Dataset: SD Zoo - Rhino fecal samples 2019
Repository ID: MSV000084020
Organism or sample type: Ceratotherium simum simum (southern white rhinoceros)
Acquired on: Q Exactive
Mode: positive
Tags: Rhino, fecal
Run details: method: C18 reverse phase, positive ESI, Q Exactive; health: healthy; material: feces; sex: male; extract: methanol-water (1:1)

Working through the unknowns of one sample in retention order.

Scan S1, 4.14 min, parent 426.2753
426.275	100	precursor
303.170	3
302.195	10
301.191	91	C18H25N2O2+ loss of C7H11NO
300.183	7
272.152	5
180.102	2
178.086	2
150.091	3
136.112	2
134.097	2
126.091	8	C7H12NO+
122.096	16	C8H12N+
83.086	10	C6H11+
55.055	4	C4H7+
-> Ion formula probably C25H36N3O3+.

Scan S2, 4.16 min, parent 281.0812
281.080	27	precursor
253.087	14	C16H13O3+ loss of CO
239.070	100	C15H11O3+ loss of C2H2O
143.860	6
87.072	6
55.007	5
-> Ion C17H13O4+, likely [M+H]+ of C17H12O4; structure open.
Structure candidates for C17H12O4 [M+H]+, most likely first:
8% 2-oxo-3-phenyl-2H-chromen-7-yl acetate, CC(=O)Oc1ccc2cc(-c3ccccc3)c(=O)oc2c1
3% 2-oxo-4-phenyl-2H-chromen-7-yl acetate, CC(=O)Oc1ccc2c(-c3ccccc3)cc(=O)oc2c1
89% none of these

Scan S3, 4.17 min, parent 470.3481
470.348	100	precursor
452.336	6
406.811	3
340.357	2	C22H46NO+ loss of C4H2O5
259.947	2
188.046	2	C11H8O3+•
74.060	8	C3H8NO+
66.044	2
-> Ion formula probably C26H48NO6+.

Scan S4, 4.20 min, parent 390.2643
390.264	100	precursor
290.211	11	C18H28NO2+ loss of C5H8O2
277.707	1
273.204	3
272.201	19	C18H26NO+ loss of C5H10O3
101.060	4	C5H9O2+
83.049	2	C5H7O+
67.041	1
59.049	1
55.055	3	C4H7+
-> The ion is C23H36NO4+. A better scan would help confirm this.

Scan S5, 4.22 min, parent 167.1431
167.143	100	precursor
150.136	4
149.133	74	C11H17+ loss of H2O
143.997	4
125.096	5	C8H13O+ loss of C3H6
123.117	10	C9H15+ loss of C2H4O
121.101	15	C9H13+ loss of C2H6O
120.981	7
111.081	15	C7H11O+ loss of C4H8
109.101	15	C8H13+ loss of C3H6O
107.086	28	C8H11+ loss of C3H8O
102.970	17
97.101	8	C7H13+ loss of C4H6O
97.065	11	C6H9O+ loss of C5H10
95.086	21	C7H11+ loss of C4H8O
93.070	24	C7H9+ loss of C4H10O
85.065	8	C5H9O+ loss of C6H10
84.960	83
83.086	40	C6H11+ loss of C5H8O
83.049	4	C5H7O+ loss of C6H12
81.070	26	C6H9+ loss of C5H10O
79.054	6	C6H7+ loss of C5H12O
71.049	11	C4H7O+ loss of C7H12
69.070	45	C5H9+ loss of C6H10O
67.055	9	C5H7+ loss of C6H12O
57.034	10	C3H5O+ loss of C8H14
56.965	5
55.055	13	C4H7+ loss of C7H12O
-> The ion is C11H19O+.

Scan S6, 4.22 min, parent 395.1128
395.113	100	precursor
359.248	5
349.107	6	C21H17O5+ loss of CH2O2
333.112	6	C21H17O4+ loss of CH2O3
283.060	23	C16H11O5+ loss of C6H8O2
88.977	5
54.084	4
-> Ion formula probably C22H19O7+.

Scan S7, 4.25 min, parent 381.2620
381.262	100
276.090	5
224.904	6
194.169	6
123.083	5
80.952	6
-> Ion formula probably C20H38NaO5+. A better scan would help confirm this.

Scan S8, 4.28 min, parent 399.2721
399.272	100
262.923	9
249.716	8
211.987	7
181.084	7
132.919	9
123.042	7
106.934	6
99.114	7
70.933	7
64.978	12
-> Ion formula probably C20H40NaO6+. A better scan would help confirm this.

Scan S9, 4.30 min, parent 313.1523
313.153	29	precursor
300.140	7
299.137	56	C15H20N2NaO3+ loss of CH2
282.129	9
281.126	100	C15H18N2NaO2+ loss of CH4O
269.139	2
255.137	2
249.147	3
193.085	3
151.076	3
115.075	2
-> Ion C16H22N2NaO3+, likely [M+Na]+ of C16H22N2O3; structure open.

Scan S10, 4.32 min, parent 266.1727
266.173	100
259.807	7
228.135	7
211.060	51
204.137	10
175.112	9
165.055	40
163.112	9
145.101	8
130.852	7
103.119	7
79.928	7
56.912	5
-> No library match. Formula: undetermined.

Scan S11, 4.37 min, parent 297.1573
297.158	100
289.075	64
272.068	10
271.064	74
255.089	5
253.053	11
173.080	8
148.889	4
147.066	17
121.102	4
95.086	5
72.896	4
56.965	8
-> Likely magnesium adduct ion: MgC9H27N3O4S+.

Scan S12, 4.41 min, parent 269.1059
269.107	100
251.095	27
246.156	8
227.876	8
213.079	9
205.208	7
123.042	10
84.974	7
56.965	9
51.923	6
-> Reads as metal adduct ion. A better scan would help confirm this.

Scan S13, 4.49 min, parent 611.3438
306.991	5
293.186	69	C16H25N2O3+
275.176	19	C16H23N2O2+
251.202	4	C16H27O2+
171.179	4
169.106	5
168.102	100	C9H14NO2+
150.091	41	C9H12NO+
128.891	4
126.092	7	C7H12NO+
108.081	19	C7H10N+
-> Ion formula probably C33H47N4O7+. Class: Tetrapyrroles and derivatives. A better scan would help confirm this.

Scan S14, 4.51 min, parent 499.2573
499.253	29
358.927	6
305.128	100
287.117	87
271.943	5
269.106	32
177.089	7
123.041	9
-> Ion formula probably C29H36N2NaO4+. Another ion of the same compound would help confirm this.

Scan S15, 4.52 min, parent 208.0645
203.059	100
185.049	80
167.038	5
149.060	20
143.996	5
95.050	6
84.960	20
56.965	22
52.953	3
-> Likely calcium adduct ion: CaC9H14NO2+.

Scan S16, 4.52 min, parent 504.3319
504.332	100	precursor
502.252	1
404.280	6	C24H38NO4+ loss of C5H8O2
387.273	2
386.269	14	C24H36NO3+ loss of C5H10O3
383.274	1
369.262	1
368.260	6	C24H34NO2+ loss of C5H12O4
275.123	1
259.285	1
141.974	1
101.060	2	C5H9O2+
96.059	1
83.049	1	C5H7O+
62.050	1
55.055	2	C4H7+
-> Ion C29H46NO6+, likely [M+H]+ of C29H45NO6; structure open.

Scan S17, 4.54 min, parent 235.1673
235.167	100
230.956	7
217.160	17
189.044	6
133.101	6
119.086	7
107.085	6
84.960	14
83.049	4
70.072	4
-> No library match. Formula: undetermined. Fragments with one fitting formula: 83.049 C5H7O+.

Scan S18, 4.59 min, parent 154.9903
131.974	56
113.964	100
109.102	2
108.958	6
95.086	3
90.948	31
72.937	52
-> Reads as inorganic or metal-containing ion.

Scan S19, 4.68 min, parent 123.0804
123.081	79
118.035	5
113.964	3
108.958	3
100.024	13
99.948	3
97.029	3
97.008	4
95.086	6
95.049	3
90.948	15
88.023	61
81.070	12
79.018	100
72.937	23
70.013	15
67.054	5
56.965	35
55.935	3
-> Ion C8H11O+, likely [M+H]+ of C8H10O; structure open.
